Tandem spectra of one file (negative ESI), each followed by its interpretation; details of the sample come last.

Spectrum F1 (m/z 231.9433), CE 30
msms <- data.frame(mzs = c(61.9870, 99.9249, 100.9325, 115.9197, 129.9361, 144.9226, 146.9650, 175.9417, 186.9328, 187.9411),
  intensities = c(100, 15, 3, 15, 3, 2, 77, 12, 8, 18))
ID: Likely inorganic or metal-containing ion. The spectrum may be mixed. Retention 877 s.

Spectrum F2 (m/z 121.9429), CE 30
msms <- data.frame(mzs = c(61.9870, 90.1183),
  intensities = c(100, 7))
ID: Likely inorganic or metal-containing ion. A better scan would help confirm this. Retention 877 s.

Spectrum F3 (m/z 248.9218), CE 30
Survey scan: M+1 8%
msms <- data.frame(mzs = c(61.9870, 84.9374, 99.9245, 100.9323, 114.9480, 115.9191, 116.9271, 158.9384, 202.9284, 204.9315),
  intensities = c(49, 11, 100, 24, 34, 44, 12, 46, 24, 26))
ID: Likely inorganic or metal-containing ion. Retention 877 s.

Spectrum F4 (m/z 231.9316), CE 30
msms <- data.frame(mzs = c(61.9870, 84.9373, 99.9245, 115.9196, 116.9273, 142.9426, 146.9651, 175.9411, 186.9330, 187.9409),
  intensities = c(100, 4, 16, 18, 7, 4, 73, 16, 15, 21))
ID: Likely inorganic or metal-containing ion. The spectrum may be mixed. Retention 878 s.

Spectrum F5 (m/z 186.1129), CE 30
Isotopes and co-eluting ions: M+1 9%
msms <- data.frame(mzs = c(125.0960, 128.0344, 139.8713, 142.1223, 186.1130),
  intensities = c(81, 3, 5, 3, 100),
  label = c("C8H13O- (CH3NO2 lost)", NA, NA, NA, "precursor"))
ID: Likely formula C9H17NO3 ([M-H]-, ion C9H16NO3-). Retention 880 s.

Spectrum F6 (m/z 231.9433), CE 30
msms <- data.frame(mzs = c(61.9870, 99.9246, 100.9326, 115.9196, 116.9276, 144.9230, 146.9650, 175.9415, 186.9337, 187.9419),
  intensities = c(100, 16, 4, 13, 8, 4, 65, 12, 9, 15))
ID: Likely inorganic or metal-containing ion. Retention 880 s.

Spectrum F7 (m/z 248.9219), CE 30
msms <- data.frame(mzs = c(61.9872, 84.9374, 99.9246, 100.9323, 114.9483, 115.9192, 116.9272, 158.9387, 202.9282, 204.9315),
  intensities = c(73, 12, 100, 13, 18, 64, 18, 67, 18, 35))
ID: Likely inorganic or metal-containing ion. Retention 881 s.

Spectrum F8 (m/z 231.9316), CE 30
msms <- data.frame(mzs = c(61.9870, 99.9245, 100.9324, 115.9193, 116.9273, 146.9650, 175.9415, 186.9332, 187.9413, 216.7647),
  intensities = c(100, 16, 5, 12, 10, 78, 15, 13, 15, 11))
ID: Likely inorganic or metal-containing ion. Retention 882 s.

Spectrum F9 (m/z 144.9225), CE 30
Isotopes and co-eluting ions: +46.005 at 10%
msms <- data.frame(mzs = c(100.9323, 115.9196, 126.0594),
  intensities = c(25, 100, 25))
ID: Likely inorganic or metal-containing ion. A better scan would help confirm this. Retention 883 s.

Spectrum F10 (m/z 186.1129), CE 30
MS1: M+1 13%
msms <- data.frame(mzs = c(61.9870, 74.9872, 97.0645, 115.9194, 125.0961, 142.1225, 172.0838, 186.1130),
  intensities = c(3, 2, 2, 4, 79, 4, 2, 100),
  label = c(NA, NA, NA, NA, "C8H13O- (CH3NO2 lost)", "C8H16NO- (CO2 lost)", NA, "precursor"))
ID: Tentatively 9-amino-9-oxononanoic acid, NC(=O)CCCCCCCC(=O)O (C9H17NO3, [M-H]-). Retention 883 s.
Candidates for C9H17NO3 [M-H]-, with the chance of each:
9-amino-9-oxononanoic acid, NC(=O)CCCCCCCC(=O)O: 0.50
8-amino-2-methyl-8-oxooctanoic acid, CC(CCCCCC(N)=O)C(=O)O: 0.04
none of these: 0.46

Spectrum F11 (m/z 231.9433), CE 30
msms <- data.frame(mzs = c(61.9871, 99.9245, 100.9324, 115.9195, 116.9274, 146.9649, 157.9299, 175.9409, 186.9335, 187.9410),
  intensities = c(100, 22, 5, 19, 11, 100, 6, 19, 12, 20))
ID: Likely inorganic or metal-containing ion. The spectrum may be mixed. Retention 883 s.

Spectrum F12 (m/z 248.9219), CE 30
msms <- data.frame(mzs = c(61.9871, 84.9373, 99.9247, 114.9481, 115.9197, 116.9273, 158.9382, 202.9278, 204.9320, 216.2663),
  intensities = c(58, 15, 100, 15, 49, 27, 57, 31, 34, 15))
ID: Likely inorganic or metal-containing ion. Retention 884 s.

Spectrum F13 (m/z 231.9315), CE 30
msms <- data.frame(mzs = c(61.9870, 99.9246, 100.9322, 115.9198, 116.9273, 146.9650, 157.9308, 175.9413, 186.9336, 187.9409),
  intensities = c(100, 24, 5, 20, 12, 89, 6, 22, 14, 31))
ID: Likely inorganic or metal-containing ion. Retention 885 s.

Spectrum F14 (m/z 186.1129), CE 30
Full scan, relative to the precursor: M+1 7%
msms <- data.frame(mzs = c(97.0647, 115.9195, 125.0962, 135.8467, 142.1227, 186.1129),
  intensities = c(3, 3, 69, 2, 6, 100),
  label = c(NA, NA, "C8H13O- (CH3NO2 lost)", NA, "C8H16NO- (CO2 lost)", "precursor"))
ID: Tentatively 9-amino-9-oxononanoic acid, NC(=O)CCCCCCCC(=O)O (C9H17NO3, [M-H]-). Likely class: Fatty Acyls. Retention 887 s.
Candidates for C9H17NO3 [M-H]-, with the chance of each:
9-amino-9-oxononanoic acid, NC(=O)CCCCCCCC(=O)O: 0.50
8-amino-2-methyl-8-oxooctanoic acid, CC(CCCCCC(N)=O)C(=O)O: 0.04
none of these: 0.46

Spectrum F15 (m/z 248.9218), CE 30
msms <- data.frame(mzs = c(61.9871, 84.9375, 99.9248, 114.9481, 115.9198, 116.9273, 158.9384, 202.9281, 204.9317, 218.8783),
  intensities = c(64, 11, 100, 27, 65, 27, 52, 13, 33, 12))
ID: Likely inorganic or metal-containing ion. Retention 887 s.

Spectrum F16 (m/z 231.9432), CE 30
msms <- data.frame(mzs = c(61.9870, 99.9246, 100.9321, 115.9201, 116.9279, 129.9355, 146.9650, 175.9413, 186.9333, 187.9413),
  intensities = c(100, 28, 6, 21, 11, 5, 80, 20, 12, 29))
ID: Likely inorganic or metal-containing ion. The spectrum may be mixed. Retention 888 s.

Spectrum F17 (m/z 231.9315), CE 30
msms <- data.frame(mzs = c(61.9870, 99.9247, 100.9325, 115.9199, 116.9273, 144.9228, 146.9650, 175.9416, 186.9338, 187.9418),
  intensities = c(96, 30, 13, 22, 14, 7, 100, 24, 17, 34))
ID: Likely inorganic or metal-containing ion. Retention 889 s.

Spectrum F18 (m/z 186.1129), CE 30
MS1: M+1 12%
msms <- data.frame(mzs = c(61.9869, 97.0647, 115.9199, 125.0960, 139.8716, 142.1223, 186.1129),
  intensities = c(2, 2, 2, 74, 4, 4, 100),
  label = c(NA, NA, NA, "C8H13O- (CH3NO2 lost)", NA, "C8H16NO- (CO2 lost)", "precursor"))
ID: Tentatively 9-amino-9-oxononanoic acid, NC(=O)CCCCCCCC(=O)O (C9H17NO3, [M-H]-). Likely class: Fatty Acyls. Retention 890 s.
Candidates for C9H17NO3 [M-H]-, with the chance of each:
9-amino-9-oxononanoic acid, NC(=O)CCCCCCCC(=O)O: 0.50
8-amino-2-methyl-8-oxooctanoic acid, CC(CCCCCC(N)=O)C(=O)O: 0.04
none of these: 0.46

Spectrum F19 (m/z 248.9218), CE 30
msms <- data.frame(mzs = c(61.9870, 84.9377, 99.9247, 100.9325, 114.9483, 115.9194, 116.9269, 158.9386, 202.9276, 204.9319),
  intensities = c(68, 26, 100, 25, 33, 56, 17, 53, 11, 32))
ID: Likely inorganic or metal-containing ion. Retention 891 s.

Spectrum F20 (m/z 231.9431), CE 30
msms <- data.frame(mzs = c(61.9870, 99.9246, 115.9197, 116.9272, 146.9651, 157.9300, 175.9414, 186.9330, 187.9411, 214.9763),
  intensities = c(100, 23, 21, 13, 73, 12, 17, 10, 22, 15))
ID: Likely inorganic or metal-containing ion. The spectrum may be mixed. Retention 891 s.

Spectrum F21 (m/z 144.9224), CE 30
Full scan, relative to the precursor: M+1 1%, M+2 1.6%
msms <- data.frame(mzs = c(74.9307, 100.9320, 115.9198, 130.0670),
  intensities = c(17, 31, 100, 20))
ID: Likely inorganic or metal-containing ion. Retention 893 s.

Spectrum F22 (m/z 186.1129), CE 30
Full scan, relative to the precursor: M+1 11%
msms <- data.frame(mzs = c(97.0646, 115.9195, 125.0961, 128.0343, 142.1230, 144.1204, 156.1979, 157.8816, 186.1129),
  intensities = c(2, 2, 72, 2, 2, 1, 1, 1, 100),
  label = c(NA, NA, "C8H13O- (CH3NO2 lost)", NA, NA, NA, NA, NA, "precursor"))
ID: Tentatively 9-amino-9-oxononanoic acid, NC(=O)CCCCCCCC(=O)O (C9H17NO3, [M-H]-). Likely class: Fatty Acyls. Retention 893 s.
Candidates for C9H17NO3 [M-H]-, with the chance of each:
9-amino-9-oxononanoic acid, NC(=O)CCCCCCCC(=O)O: 0.50
8-amino-2-methyl-8-oxooctanoic acid, CC(CCCCCC(N)=O)C(=O)O: 0.04
none of these: 0.46

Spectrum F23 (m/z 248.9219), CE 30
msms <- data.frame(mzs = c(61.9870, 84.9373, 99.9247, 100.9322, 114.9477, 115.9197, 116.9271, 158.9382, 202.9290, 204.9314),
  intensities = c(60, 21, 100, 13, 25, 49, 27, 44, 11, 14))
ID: Likely inorganic or metal-containing ion. Retention 894 s.

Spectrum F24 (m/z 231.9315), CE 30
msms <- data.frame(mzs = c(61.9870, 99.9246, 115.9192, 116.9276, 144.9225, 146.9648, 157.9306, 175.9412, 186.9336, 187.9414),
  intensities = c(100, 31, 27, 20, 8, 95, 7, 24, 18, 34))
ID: Likely inorganic or metal-containing ion. Retention 895 s.

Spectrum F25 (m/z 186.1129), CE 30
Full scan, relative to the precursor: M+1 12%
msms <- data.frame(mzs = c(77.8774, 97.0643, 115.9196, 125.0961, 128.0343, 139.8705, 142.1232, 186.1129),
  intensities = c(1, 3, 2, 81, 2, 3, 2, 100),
  label = c(NA, NA, NA, "C8H13O- (CH3NO2 lost)", NA, NA, NA, "precursor"))
ID: Tentatively 9-amino-9-oxononanoic acid, NC(=O)CCCCCCCC(=O)O (C9H17NO3, [M-H]-). Likely class: Fatty Acyls. Retention 897 s.
Candidates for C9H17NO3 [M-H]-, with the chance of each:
9-amino-9-oxononanoic acid, NC(=O)CCCCCCCC(=O)O: 0.50
8-amino-2-methyl-8-oxooctanoic acid, CC(CCCCCC(N)=O)C(=O)O: 0.04
none of these: 0.46

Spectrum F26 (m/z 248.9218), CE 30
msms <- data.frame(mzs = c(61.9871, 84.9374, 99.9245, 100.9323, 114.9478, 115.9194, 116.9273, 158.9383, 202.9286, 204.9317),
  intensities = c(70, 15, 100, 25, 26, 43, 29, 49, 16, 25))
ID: Likely inorganic or metal-containing ion. Retention 898 s.

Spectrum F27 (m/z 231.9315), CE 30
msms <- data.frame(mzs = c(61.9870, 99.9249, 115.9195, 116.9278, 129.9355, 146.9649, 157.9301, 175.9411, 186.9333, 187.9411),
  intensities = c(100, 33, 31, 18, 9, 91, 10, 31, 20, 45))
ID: Likely inorganic or metal-containing ion. Retention 898 s.

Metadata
Organism or sample type: Arabidopsis thaliana
MS platform: Thermo Q Exactive HF hybrid Orbitrap
Run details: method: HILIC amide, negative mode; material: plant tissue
Title: Arabidopsis Nit1 knockout metabolomics
